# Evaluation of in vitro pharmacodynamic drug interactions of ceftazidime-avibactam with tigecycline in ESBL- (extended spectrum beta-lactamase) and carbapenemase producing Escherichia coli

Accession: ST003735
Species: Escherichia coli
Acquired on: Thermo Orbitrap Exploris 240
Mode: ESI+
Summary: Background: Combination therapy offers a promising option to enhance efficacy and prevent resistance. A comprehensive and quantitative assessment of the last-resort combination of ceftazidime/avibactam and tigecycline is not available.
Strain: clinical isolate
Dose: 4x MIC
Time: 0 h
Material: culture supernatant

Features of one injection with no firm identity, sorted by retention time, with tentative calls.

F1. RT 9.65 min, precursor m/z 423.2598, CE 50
{84.0807, 70.7} (C5H10N+);
{86.0963, 41.6} (C5H12N+);
{91.0544, 10.0} (C7H7+);
{119.0495, 12.1} (C8H7O+);
{129.1019, 25.5} (C6H13N2O+);
{130.0863, 28.5} (C6H12NO2+);
{136.0756, 100.0} (C8H10NO+);
{147.1128, 28.5} (C6H15N2O2+);
{249.1600, 17.6} (C14H21N2O2+ (loss of C7H14N2O3));
{260.1970, 10.4} (C12H26N3O3+ (loss of C9H9NO2))
[M+H]+ of C21H34N4O5; a weak lead is tyrosylisoleucyllysine, CCC(C)C(NC(=O)C(N)Cc1ccc(O)cc1)C(=O)NC(CCCCN)C(=O)O or something close to it. Estimated probability 0.53.
Candidates for C21H34N4O5 [M+H]+, with the chance of each: tyrosylleucyllysine, CC(C)CC(NC(=O)C(N)Cc1ccc(O)cc1)C(=O)NC(CCCCN)C(=O)O 18%; tyrosylisoleucyllysine, CCC(C)C(NC(=O)C(N)Cc1ccc(O)cc1)C(=O)NC(CCCCN)C(=O)O 4%; other 78%

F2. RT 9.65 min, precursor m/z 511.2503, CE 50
{70.0650, 100.0} (C4H8N+);
{84.0808, 2.8};
{86.0602, 5.9} (C4H8NO+);
{110.0717, 2.6};
{127.0864, 29.8} (C6H11N2O+);
{155.0815, 11.3} (C7H11N2O2+);
{156.0771, 3.2};
{187.1082, 7.7} (C8H15N2O3+);
{244.1279, 2.4};
{357.1773, 2.8}
[M+H]+ of C22H34N6O8; a weak lead is CC(NC(=O)C1CCCN1C(=O)CNC(=O)C1CC(O)CN1C(=O)C1CCCN1C(=O)CN)C(=O)O or something close to it. Estimated probability 0.53.
Candidates for C22H34N6O8 [M+H]+, with the chance of each: CC(NC(=O)C1CCCN1C(=O)CNC(=O)C1CC(O)CN1C(=O)C1CCCN1C(=O)CN)C(=O)O 53%; other 47%

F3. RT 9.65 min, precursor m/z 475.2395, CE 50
{70.0653, 20.6} (C4H8N+);
{72.0807, 100.0} (C4H10N+);
{74.0234, 20.5} (C2H4NO2+);
{79.0772, 19.8};
{86.0961, 89.5} (C5H12N+);
{98.9773, 21.5};
{166.8320, 15.3};
{201.1236, 27.3} (C9H17N2O3+)
Composition C20H35N4O9+; not identified further. This scan alone may not settle the call. Estimated probability 0.98.

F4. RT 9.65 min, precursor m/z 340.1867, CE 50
{70.0650, 16.4} (C4H8N+);
{84.0806, 11.4} (C5H10N+);
{86.0963, 15.6} (C5H12N+);
{110.0712, 100.0} (C5H8N3+);
{150.0909, 7.9} (C9H12NO+ (loss of C7H14N2O4));
{166.0607, 12.4} (C7H8N3O2+ (loss of C9H18O3));
{166.0859, 11.7} (C9H12NO2+ (loss of C7H14N2O3));
{209.1036, 6.4};
{227.1135, 17.7};
{234.1237, 6.0} (C12H16N3O2+ (loss of C4H10O3))
Tentative composition C16H26N3O5+. The call may need more than this one scan. Estimated probability 0.57. The spectrum may be mixed.
Candidates for C16H25N3O5 [M+H]+, with the chance of each: CCC(C)C(NC(=O)C1CCC(=O)N1)C(=O)N1CCCC1C(=O)O 32%; CC(C)CC(NC(=O)C1CCC(=O)N1)C(=O)N1CCCC1C(=O)O 6%; other 62%

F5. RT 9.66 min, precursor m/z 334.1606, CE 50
{51.9137, 34.8};
{70.0288, 42.4} (C3H4NO+);
{72.0804, 44.8} (C4H10N+);
{84.0443, 46.2} (C4H6NO+);
{86.0964, 100.0} (C5H12N+);
{157.0596, 39.3};
{173.1286, 45.5} (C8H17N2O2+ (loss of C5H7NO5));
{175.0731, 33.0} (C9H9N3O+•);
{328.9582, 34.7}
Likely formula C13H23N3O7 ([M+H]+, ion C13H24N3O7+). This scan alone may not settle the call. Estimated probability 0.92.

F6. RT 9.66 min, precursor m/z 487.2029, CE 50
{68.0495, 15.1} (C4H6N+);
{70.0652, 15.0} (C4H8N+);
{84.0445, 14.9} (C4H6NO+);
{84.0806, 14.6} (C5H10N+);
{86.0600, 100.0} (C4H8NO+);
{86.0966, 15.8} (C5H12N+);
{143.0813, 19.5} (C6H11N2O2+);
{143.1183, 8.4} (C7H15N2O+);
{171.0768, 14.6} (C7H11N2O3+);
{318.1295, 19.8} (C12H20N3O7+ (loss of C8H11NO3))
Likely formula C20H30N4O10 ([M+H]+, ion C20H31N4O10+). Estimated probability 0.75.

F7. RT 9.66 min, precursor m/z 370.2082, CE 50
{83.0601, 5.9} (C4H7N2+);
{95.0601, 9.2} (C5H7N2+);
{110.0712, 100.0} (C5H8N3+);
{122.0711, 16.8} (C6H8N3+);
{166.0608, 6.5} (C7H8N3O2+);
{167.0928, 15.5} (C7H11N4O+);
{195.0873, 14.4} (C8H11N4O2+ (loss of C8H17NO3));
{222.0872, 7.0} (C10H12N3O3+ (loss of C6H16N2O2));
{239.1139, 14.8} (C10H15N4O3+ (loss of C6H13NO2));
{269.1606, 8.6} (C12H21N4O3+ (loss of C4H7NO2))
[M+H]+ of C16H27N5O5; a weak lead is CCC(C)C(NC(=O)C(Cc1cnc[nH]1)NC(=O)C(N)C(C)O)C(=O)O or something close to it. Estimated probability 0.51.

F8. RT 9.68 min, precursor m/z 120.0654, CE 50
{42.0338, 4.0};
{56.0494, 57.9} (C3H6N+ (loss of CH2O2 + H2O));
{74.0599, 63.5} (C3H8NO+ (loss of CH2O2));
{77.0383, 7.5};
{84.0443, 3.5};
{91.0542, 9.7};
{93.0698, 17.2};
{102.0545, 10.8} (C4H8NO2+ (loss of H2O));
{103.0541, 100.0};
{105.0445, 3.3}
Composition C4H10NO3+; not identified further. Estimated probability 1.00.
